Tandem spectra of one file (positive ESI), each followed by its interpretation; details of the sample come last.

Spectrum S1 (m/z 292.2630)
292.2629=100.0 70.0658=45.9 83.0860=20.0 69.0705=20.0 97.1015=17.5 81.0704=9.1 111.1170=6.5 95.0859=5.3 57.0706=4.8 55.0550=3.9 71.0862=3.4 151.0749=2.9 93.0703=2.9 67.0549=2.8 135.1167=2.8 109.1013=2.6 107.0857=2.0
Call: Low-mass fragments fit 135.1167 C10H15+, 111.1170 C8H15+, 109.1013 C8H13+, 97.1015 C7H13+, 95.0859 C7H11+. tR 3139 s.

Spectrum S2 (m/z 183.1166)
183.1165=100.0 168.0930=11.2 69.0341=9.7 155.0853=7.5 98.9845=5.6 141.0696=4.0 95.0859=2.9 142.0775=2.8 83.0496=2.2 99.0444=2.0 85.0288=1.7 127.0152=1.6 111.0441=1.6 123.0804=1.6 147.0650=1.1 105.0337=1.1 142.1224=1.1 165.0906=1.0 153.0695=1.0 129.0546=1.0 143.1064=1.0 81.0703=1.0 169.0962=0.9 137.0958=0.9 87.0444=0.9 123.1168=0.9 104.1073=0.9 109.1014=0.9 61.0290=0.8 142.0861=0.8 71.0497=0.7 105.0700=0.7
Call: Low-mass fragments fit 155.0853 C12H11+, 141.0696 C11H9+, 109.1014 C8H13+, 105.0700 C8H9+, 104.1073 C5H14NO+, 95.0859 C7H11+. tR 3139 s.

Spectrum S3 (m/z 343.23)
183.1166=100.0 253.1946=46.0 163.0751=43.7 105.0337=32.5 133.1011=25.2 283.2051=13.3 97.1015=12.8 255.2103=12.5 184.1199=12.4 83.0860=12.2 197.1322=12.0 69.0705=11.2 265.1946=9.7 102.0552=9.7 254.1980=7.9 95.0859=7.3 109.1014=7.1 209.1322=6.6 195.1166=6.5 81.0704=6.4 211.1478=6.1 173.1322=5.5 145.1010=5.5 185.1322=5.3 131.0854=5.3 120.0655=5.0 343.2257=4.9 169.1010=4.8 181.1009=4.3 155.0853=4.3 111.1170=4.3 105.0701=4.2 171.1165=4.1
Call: Low-mass fragments fit 133.1011 C10H13+, 131.0854 C10H11+, 109.1014 C8H13+, 102.0552 C4H8NO2+, 97.1015 C7H13+, 95.0859 C7H11+. tR 3140 s.

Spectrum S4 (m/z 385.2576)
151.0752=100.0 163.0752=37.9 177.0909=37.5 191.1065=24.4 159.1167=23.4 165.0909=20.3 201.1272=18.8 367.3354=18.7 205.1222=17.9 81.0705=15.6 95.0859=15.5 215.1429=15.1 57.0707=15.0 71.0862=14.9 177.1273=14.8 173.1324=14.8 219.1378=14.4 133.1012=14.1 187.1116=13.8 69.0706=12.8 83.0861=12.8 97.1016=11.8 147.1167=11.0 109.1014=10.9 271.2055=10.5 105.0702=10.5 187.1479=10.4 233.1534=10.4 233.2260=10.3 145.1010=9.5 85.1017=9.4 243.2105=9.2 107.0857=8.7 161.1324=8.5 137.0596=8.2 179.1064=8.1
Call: Low-mass fragments fit 173.1324 C13H17+, 165.0909 C10H13O2+, 161.1324 C12H17+, 159.1167 C12H15+, 151.0752 C9H11O2+, 147.1167 C11H15+, 145.1010 C11H13+, 137.0596 C8H9O2+, 133.1012 C10H13+, 109.1014 C8H13+, 107.0857 C8H11+, 105.0702 C8H9+. tR 3141 s.

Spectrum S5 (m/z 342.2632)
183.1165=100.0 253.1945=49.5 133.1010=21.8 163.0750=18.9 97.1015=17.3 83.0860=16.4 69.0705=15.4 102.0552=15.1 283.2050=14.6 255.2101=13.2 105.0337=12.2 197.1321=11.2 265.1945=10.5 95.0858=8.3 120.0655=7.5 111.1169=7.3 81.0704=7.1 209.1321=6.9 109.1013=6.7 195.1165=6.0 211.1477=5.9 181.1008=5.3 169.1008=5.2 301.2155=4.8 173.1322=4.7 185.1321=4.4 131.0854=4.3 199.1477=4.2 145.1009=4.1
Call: Low-mass fragments fit 133.1010 C10H13+, 120.0655 C4H10NO3+, 111.1169 C8H15+, 109.1013 C8H13+, 102.0552 C4H8NO2+, 97.1015 C7H13+, 95.0858 C7H11+. tR 3143 s.

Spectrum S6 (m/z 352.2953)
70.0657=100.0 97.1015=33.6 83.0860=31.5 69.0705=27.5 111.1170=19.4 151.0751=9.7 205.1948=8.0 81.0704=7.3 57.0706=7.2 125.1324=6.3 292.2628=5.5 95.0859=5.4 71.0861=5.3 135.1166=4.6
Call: Low-mass fragments fit 151.0751 C9H11O2+, 125.1324 C9H17+, 111.1170 C8H15+, 97.1015 C7H13+, 95.0859 C7H11+. tR 3144 s.

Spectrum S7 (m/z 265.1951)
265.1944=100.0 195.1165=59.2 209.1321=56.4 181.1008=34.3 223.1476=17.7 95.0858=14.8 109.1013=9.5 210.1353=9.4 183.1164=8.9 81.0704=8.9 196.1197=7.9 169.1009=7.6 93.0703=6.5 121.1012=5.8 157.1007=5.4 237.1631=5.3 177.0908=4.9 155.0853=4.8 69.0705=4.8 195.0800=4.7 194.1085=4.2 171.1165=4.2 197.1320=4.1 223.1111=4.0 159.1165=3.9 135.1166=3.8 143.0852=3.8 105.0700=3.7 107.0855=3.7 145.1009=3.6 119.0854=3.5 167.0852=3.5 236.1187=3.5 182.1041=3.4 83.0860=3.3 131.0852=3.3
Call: Low-mass fragments fit 171.1165 C13H15+, 169.1009 C13H13+, 159.1165 C12H15+, 157.1007 C12H13+, 155.0853 C12H11+, 145.1009 C11H13+, 143.0852 C11H11+, 135.1166 C10H15+, 131.0852 C10H11+, 121.1012 C9H13+, 119.0854 C9H11+, 109.1013 C8H13+, 107.0855 C8H11+, 105.0700 C8H9+, 95.0858 C7H11+. tR 3145 s.

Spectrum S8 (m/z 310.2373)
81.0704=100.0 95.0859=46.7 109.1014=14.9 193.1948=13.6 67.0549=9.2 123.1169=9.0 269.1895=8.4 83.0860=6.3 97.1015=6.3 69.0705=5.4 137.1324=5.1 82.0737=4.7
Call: Low-mass fragments fit 137.1324 C10H17+, 123.1169 C9H15+, 109.1014 C8H13+, 97.1015 C7H13+, 95.0859 C7H11+. tR 3146 s.

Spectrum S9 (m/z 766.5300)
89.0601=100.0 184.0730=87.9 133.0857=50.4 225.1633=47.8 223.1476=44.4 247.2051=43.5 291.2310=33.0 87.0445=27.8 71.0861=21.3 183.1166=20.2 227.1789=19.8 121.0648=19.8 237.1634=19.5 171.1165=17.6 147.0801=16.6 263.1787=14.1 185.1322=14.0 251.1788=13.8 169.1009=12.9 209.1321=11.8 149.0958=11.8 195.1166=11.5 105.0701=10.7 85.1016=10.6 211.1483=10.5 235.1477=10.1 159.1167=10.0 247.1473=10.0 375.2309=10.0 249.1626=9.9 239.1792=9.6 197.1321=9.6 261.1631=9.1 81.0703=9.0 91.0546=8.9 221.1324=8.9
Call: Low-mass fragments fit 171.1165 C13H15+, 169.1009 C13H13+, 159.1167 C12H15+, 149.0958 C10H13O+, 133.0857 C6H13O3+, 121.0648 C8H9O+, 105.0701 C8H9+. tR 3146 s.

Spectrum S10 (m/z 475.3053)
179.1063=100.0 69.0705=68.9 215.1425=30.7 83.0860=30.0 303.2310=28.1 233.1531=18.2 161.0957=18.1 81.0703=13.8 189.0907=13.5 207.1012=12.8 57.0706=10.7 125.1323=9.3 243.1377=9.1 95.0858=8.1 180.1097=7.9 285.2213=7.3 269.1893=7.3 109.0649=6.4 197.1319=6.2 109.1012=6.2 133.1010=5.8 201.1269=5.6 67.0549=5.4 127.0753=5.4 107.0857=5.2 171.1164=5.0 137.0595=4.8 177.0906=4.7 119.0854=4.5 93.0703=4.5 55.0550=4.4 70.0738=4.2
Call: Low-mass fragments fit 171.1164 C13H15+, 161.0957 C11H13O+, 133.1010 C10H13+, 127.0753 C7H11O2+, 125.1323 C9H17+, 109.1012 C8H13+, 109.0649 C7H9O+, 107.0857 C8H11+, 95.0858 C7H11+. tR 3146 s.

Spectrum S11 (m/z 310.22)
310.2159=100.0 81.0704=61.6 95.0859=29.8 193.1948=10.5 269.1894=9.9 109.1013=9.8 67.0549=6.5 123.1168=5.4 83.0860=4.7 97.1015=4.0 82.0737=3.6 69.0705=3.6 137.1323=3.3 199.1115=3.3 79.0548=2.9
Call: Low-mass fragments fit 137.1323 C10H17+, 123.1168 C9H15+, 109.1013 C8H13+, 97.1015 C7H13+, 95.0859 C7H11+. tR 3147 s.

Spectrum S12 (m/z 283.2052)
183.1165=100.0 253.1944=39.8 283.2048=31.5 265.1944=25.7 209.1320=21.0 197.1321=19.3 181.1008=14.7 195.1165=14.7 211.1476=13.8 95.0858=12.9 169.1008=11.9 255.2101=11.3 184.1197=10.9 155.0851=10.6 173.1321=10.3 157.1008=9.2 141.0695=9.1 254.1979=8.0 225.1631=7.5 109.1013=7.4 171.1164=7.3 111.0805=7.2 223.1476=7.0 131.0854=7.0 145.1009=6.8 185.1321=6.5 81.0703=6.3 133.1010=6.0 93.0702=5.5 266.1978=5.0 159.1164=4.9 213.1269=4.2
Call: Low-mass fragments fit 173.1321 C13H17+, 171.1164 C13H15+, 169.1008 C13H13+, 157.1008 C12H13+, 155.0851 C12H11+, 145.1009 C11H13+, 141.0695 C11H9+, 133.1010 C10H13+, 131.0854 C10H11+, 111.0805 C7H11O+, 109.1013 C8H13+, 95.0858 C7H11+, 93.0702 C7H9+. tR 3147 s.

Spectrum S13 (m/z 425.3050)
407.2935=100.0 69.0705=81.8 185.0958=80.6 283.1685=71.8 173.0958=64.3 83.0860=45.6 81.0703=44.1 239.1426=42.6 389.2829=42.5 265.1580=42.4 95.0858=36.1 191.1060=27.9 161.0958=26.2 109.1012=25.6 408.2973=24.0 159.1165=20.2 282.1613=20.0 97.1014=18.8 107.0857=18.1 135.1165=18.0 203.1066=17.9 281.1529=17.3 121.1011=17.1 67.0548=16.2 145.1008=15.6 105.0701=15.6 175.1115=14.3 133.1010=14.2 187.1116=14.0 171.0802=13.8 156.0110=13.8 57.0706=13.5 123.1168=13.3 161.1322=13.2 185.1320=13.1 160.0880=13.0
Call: Low-mass fragments fit 161.1322 C12H17+, 159.1165 C12H15+, 145.1008 C11H13+, 135.1165 C10H15+, 133.1010 C10H13+, 123.1168 C9H15+, 121.1011 C9H13+, 109.1012 C8H13+, 107.0857 C8H11+, 105.0701 C8H9+, 97.1014 C7H13+, 95.0858 C7H11+. tR 3148 s.

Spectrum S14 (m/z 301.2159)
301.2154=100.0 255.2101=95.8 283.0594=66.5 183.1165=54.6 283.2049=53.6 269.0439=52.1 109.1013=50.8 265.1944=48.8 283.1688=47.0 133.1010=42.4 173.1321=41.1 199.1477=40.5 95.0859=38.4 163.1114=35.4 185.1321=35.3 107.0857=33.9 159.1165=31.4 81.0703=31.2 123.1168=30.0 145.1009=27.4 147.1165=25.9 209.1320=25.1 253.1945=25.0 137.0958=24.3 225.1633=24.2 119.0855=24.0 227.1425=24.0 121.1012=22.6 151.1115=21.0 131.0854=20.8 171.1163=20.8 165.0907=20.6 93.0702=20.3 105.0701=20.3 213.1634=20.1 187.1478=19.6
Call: Low-mass fragments fit 173.1321 C13H17+, 171.1163 C13H15+, 163.1114 C11H15O+, 159.1165 C12H15+, 151.1115 C10H15O+, 147.1165 C11H15+, 145.1009 C11H13+, 137.0958 C9H13O+, 133.1010 C10H13+, 131.0854 C10H11+, 123.1168 C9H15+, 121.1012 C9H13+, 119.0855 C9H11+, 109.1013 C8H13+, 107.0857 C8H11+, 105.0701 C8H9+, 95.0859 C7H11+, 93.0702 C7H9+. tR 3148 s.

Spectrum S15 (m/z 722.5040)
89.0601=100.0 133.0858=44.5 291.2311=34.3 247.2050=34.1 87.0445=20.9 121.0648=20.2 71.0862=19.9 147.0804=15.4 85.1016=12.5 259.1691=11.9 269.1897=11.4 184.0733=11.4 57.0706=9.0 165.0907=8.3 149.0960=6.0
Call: Low-mass fragments fit 149.0960 C10H13O+, 133.0858 C6H13O3+, 121.0648 C8H9O+. tR 3149 s.

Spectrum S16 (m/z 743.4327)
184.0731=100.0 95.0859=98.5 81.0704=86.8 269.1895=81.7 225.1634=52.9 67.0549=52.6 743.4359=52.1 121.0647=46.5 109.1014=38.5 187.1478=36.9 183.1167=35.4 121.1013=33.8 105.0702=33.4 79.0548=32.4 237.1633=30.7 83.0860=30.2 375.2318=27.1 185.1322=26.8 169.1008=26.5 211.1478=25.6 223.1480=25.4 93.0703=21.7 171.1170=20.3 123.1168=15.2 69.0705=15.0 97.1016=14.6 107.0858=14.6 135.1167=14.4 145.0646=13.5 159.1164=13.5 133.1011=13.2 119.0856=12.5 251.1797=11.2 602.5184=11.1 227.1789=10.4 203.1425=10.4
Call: Low-mass fragments fit 171.1170 C13H15+, 169.1008 C13H13+, 159.1164 C12H15+, 135.1167 C10H15+, 133.1011 C10H13+, 123.1168 C9H15+, 121.1013 C9H13+, 121.0647 C8H9O+, 119.0856 C9H11+, 109.1014 C8H13+, 107.0858 C8H11+, 105.0702 C8H9+, 95.0859 C7H11+. tR 3152 s.

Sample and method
Species: Aspergillus wentii
Instrument: Q Exactive
Study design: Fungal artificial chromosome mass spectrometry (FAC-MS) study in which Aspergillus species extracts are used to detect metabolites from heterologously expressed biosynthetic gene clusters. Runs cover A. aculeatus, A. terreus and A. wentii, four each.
Title: FAC-MS A terreus
